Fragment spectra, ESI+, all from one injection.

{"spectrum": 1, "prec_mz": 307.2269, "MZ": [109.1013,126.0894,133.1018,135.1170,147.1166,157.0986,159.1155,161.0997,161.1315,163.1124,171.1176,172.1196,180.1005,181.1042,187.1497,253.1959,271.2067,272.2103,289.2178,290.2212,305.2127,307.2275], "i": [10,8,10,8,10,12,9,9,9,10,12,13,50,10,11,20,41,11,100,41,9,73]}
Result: Tentatively Oxandrolone, CC12COC(=O)CC1CCC1C2CCC2(C)C1CCC2(C)O (C19H30O3, [M+H]+). (p = 0.57). Retention 176 s.
Structure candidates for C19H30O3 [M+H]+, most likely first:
  0.57 Oxandrolone, CC12COC(=O)CC1CCC1C2CCC2(C)C1CCC2(C)O
  0.04 CC1C(=O)CCC2(C)C1CCC1CC3CC12CCC3(O)CO
  0.04 CC12CCC3C(CCC4C(=O)C(O)CCC43C)C1CCC2O
  0.35 none of these
Peaks:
  109.1013 C8H13+
  133.1018 C10H13+
  135.1170 C10H15+
  147.1166 C11H15+
  161.1315 C12H17+
  163.1124 C11H15O+
  187.1497 C14H19+
  253.1959 C19H25+
  271.2067 C19H27O+
  289.2178 C19H29O2+
  307.2275 C19H31O3+ precursor

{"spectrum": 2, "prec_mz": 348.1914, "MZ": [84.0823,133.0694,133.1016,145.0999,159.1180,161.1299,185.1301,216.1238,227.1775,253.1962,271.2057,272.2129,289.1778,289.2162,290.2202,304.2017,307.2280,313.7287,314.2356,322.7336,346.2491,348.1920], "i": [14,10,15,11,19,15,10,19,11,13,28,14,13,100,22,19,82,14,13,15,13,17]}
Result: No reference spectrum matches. Formula: undetermined. Mass differences fit CO2 to 304.2017. Fragments with one fitting formula: 159.1180 C12H15+, 133.1016 C10H13+. Retention 176 s.

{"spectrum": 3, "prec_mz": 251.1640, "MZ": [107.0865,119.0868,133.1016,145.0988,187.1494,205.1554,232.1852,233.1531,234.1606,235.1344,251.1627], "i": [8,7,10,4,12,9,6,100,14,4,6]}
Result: Ion C15H23O3+, likely [M+H]+ of C15H22O3; structure open. (p = 0.82). Retention 175 s.
Peaks:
  107.0865 C8H11+
  119.0868 C9H11+
  133.1016 C10H13+
  187.1494 C14H19+
  233.1531 C15H21O2+
  234.1606 C15H22O2+•
  235.1344 C14H19O3+
  251.1627 C15H23O3+ precursor

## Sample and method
Species: Mus musculus
Mass spectrometer: maXis
Sample: material: cecum; treatment: saline, Streptococcus
Dataset: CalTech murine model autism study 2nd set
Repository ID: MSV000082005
